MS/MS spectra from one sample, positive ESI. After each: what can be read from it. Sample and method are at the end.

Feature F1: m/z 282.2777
95.0851	4	C7H11+
97.1008	6	C7H13+
111.1165	5	C8H15+
114.0911	4	C6H12NO+
128.1068	4	C7H14NO+
135.1166	5	C10H15+
149.1323	5	C11H17+
247.2416	24	C18H31+
265.2523	25	C18H33O+
282.2784	100	precursor
Interpretation: A weak lead: FA 18:1 amide, C18H35NO, [M+H]+. Elutes at 1076 s.

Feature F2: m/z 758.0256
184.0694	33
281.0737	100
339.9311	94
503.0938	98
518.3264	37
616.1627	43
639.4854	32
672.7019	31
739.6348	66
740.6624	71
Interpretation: Likely siloxane background ion. A better scan would help confirm this. Elutes at 1082 s.

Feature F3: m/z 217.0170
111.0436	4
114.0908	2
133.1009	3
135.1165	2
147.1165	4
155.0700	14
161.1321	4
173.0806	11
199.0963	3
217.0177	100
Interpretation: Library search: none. No confident formula. By mass alone: 111.0436 C6H7O2+. Elutes at 1085 s.

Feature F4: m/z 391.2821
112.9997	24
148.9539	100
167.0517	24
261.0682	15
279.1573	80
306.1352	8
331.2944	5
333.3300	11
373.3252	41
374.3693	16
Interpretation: Ion formula probably C24H39O4+. Some main peaks are unassigned, so the spectrum may be mixed. Elutes at 1088 s.

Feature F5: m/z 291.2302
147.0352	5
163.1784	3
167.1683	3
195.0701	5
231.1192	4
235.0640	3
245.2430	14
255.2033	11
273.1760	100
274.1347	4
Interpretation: The ion is C19H31O2+. A better scan would help confirm this. Some main peaks are unassigned, so the spectrum may be mixed. Elutes at 1092 s.

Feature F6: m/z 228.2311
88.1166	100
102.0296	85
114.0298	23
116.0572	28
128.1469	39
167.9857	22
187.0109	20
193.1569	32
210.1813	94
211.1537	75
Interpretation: Ion formula probably C14H30NO+. Some main peaks are unassigned, so the spectrum may be mixed. Elutes at 1095 s.

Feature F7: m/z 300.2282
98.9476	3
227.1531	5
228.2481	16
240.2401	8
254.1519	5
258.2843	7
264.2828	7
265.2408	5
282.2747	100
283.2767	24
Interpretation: The ion is C18H31NNaO+. This ion alone may not settle the call. Some main peaks are unassigned, so the spectrum may be mixed. Elutes at 1098 s.

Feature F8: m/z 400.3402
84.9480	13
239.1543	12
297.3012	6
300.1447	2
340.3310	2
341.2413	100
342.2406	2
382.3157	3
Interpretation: Ion formula probably C23H46NO4+. A better scan would help confirm this. Some main peaks are unassigned, so the spectrum may be mixed. Elutes at 1099 s.

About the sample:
Species: Homo sapiens
Acquired on: LTQ Orbitrap Velos
Treatment: MERS-CoV delta16 mutant infection
Time: 3 hours
Material: Calu-3 2B4 cells
Method: lipidomics, positive mode
Project: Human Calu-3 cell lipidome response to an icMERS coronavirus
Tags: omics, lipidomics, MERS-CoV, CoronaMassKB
